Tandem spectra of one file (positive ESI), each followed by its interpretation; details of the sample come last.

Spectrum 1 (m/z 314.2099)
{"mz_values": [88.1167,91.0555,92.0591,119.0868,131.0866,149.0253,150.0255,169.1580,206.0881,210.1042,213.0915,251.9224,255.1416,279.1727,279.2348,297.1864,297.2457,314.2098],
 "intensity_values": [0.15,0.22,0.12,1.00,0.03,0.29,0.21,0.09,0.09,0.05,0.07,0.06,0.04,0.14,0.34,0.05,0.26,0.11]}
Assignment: Precursor loses H2O + NH3 to 279.1727. Small ions: 119.0868 C9H11+, 91.0555 C7H7+. Retention time: 1.3 min.

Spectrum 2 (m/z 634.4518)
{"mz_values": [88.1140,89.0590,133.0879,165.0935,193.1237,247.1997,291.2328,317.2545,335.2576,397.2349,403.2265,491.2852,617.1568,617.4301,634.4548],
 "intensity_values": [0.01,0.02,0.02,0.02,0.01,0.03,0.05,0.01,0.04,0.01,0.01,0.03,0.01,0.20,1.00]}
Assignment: [M+NH4]+ of C33H60O10; best candidate, uncertain: Nonoxynol-9, CCCCCCCCCc1ccc(OCCOCCOCCOCCOCCOCCOCCOCCOCCO)cc1. Class: Phenol ethers. Confidence 0.64. Retention time: 1.3 min.
Chance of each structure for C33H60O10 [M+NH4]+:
  Nonoxynol-9, CCCCCCCCCc1ccc(OCCOCCOCCOCCOCCOCCOCCOCCOCCO)cc1: 0.64
  CCC(C)CCC(CC)c1ccc(OCCOCCOCCOCCOCCOCCOCCOCCOCCO)cc1: 0.07
  CCC(C)CC(C)(CC)c1ccc(OCCOCCOCCOCCOCCOCCOCCOCCOCCO)cc1: 0.06
  CCCCCCC(C)(C)c1ccc(OCCOCCOCCOCCOCCOCCOCCOCCOCCO)cc1: 0.04
  something else: 0.19
Assigned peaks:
  89.0590: C4H9O2+
  193.1237: C12H17O2+
  291.2328: C19H31O2+
  335.2576: C21H35O3+
  491.2852: C24H43O10+ (loss of C9H21N)
  617.4301: C33H61O10+ (loss of NH3)
  634.4548: C33H64NO10+ precursor

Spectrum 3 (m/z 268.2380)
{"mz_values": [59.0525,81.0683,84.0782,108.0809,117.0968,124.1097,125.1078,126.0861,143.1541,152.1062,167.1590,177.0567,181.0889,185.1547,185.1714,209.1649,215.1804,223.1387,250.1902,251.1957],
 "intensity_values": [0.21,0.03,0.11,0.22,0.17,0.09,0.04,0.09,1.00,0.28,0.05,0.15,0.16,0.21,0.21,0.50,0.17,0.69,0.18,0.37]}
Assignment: Precursor loses C3H9N to 209.1649. Small ions: 143.1541 C8H19N2+, 108.0809 C7H10N+. Retention time: 1.4 min.

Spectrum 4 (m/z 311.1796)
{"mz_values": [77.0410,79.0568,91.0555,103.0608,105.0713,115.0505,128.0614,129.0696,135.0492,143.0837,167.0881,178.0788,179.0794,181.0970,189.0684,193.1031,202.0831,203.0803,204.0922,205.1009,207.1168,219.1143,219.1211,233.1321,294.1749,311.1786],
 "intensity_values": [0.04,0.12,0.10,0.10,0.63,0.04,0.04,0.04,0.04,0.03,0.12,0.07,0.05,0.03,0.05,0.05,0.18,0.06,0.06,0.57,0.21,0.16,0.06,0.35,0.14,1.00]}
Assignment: Small ions: 129.0696 C10H9+, 115.0505 C4H7N2O2+, 91.0555 C7H7+. Retention time: 1.4 min.

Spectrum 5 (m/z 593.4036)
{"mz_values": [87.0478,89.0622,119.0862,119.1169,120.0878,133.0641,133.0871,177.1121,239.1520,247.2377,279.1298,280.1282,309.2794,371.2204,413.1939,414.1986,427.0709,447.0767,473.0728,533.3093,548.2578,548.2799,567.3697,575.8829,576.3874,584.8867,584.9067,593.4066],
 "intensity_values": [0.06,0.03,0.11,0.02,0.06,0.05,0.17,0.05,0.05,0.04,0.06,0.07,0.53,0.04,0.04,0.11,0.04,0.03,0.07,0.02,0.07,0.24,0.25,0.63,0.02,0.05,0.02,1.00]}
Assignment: Small ions: 133.0871 C6H13O3+, 119.0862 C9H11+. Retention time: 1.4 min.

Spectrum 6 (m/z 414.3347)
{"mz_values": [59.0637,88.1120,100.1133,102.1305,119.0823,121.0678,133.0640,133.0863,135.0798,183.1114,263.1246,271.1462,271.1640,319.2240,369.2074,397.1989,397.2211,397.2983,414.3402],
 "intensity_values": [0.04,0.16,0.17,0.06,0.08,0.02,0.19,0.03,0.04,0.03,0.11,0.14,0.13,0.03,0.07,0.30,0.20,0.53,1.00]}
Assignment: Small ions: 100.1133 C6H14N+, 88.1120 C5H14N+. Retention time: 1.5 min.

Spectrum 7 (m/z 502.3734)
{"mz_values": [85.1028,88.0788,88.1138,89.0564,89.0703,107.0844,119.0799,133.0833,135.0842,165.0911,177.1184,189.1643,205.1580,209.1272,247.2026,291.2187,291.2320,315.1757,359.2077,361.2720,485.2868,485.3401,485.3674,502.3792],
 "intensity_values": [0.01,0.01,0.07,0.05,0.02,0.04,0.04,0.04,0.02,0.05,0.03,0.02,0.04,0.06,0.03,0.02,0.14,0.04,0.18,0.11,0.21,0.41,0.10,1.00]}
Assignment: Ion formula probably C27H52NO7+. This scan alone may not settle the call. Retention time: 1.5 min.

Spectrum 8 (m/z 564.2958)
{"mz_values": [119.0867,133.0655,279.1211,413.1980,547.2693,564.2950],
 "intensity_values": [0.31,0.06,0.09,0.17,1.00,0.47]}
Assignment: Ion formula probably C33H42NO7+. Confidence 0.57. Retention time: 1.5 min.
Assigned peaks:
  119.0867: C9H11+
  133.0655: C9H9O+
  413.1980: C24H29O6+ (loss of C9H13NO)
  547.2693: C33H39O7+ (loss of NH3)
  564.2950: C33H42NO7+ precursor

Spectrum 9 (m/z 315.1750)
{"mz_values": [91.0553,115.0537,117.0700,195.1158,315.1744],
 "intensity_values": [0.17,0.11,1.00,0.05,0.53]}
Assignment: Ion formula probably C23H23O+. Confidence 0.78. Retention time: 1.5 min.
Assigned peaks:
  91.0553: C7H7+
  115.0537: C9H7+
  117.0700: C9H9+ (loss of C14H14O)
  315.1744: C23H23O+ precursor

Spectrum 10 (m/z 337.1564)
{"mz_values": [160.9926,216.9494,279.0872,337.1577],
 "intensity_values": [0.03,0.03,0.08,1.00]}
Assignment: Ion formula probably C23H22NaO+. This ion alone may not settle the call. Retention time: 1.5 min.

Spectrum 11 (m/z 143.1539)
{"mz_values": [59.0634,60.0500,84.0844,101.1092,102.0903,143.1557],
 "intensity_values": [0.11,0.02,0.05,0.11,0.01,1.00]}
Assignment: Ion formula probably C8H19N2+. This ion alone may not settle the call. Retention time: 1.6 min.

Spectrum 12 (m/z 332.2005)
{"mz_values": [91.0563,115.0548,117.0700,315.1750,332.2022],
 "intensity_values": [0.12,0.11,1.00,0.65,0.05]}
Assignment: Ion formula probably C23H26NO+. Confidence 0.88. Retention time: 1.6 min.
Assigned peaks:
  115.0548: C9H7+
  117.0700: C9H9+
  315.1750: C23H23O+ (loss of NH3)
  332.2022: C23H26NO+ precursor

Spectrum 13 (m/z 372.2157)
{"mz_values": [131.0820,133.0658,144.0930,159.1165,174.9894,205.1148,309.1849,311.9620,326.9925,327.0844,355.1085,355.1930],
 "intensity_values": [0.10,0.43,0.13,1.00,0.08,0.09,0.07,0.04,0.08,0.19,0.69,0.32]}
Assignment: Ion C22H30NO4+, likely [M+NH4]+ of C22H26O4; structure open. Confidence 0.89. Retention time: 1.6 min.
Assigned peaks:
  133.0658: C9H9O+
  144.0930: C11H12+•
  159.1165: C12H15+
  309.1849: C21H25O2+ (loss of CH5NO2)
  355.1930: C22H27O4+ (loss of NH3)

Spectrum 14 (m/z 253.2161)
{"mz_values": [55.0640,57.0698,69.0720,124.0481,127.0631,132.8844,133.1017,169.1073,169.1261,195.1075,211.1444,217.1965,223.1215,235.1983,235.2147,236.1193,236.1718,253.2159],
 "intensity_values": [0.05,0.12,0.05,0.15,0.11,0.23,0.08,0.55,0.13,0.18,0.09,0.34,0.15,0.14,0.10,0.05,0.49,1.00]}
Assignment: Ion formula probably C16H29O2+. Retention time: 1.6 min.

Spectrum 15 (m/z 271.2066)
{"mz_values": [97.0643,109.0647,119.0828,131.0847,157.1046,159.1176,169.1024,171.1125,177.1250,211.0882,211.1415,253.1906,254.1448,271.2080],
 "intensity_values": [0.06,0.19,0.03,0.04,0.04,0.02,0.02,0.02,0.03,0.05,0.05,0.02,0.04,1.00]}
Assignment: Ion formula probably C19H27O+. Retention time: 1.7 min.

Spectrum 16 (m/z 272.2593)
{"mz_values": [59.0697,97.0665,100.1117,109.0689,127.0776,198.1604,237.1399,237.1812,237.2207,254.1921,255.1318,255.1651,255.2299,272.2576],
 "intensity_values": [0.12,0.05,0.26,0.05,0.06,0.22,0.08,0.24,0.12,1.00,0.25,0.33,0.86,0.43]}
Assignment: Composition C16H34NO2+; not identified further. This scan alone may not settle the call. Retention time: 1.7 min.

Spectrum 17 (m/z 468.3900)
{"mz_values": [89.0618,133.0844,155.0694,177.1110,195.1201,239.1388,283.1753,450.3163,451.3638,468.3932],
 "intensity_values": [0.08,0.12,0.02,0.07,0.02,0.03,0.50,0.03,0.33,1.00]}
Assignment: Ion formula probably C24H54NO7+. This spectrum alone may not be enough to confirm it. Confidence 0.78. Retention time: 1.7 min.
Chance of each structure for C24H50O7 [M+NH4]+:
  CCCCCCCCCCOCC(C)OCC(C)OCCOCCOCCOCCO (in silico): 0.11
  something else: 0.89
Assigned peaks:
  283.1753: C12H27O7+ (loss of C12H27N)
  451.3638: C24H51O7+ (loss of NH3)
  468.3932: C24H54NO7+ precursor

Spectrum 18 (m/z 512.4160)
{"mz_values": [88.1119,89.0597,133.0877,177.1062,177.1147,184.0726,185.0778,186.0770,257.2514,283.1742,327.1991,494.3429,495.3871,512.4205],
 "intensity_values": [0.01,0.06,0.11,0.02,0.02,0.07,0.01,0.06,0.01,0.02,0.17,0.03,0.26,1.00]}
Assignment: Ion formula probably C26H58NO8+. This spectrum alone may not be enough to confirm it. Retention time: 1.7 min.

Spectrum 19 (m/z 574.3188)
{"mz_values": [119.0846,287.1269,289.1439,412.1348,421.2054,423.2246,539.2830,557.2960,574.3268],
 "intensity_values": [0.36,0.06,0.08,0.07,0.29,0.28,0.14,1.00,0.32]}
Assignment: Precursor loses NH3 to 557.2960, H2O + NH3 to 539.2830. Retention time: 1.7 min.

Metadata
Organism: Homo sapiens
This injection: method: positive ion mode; treatment: vehicle control (untreated); material: white adipose tissue
Project: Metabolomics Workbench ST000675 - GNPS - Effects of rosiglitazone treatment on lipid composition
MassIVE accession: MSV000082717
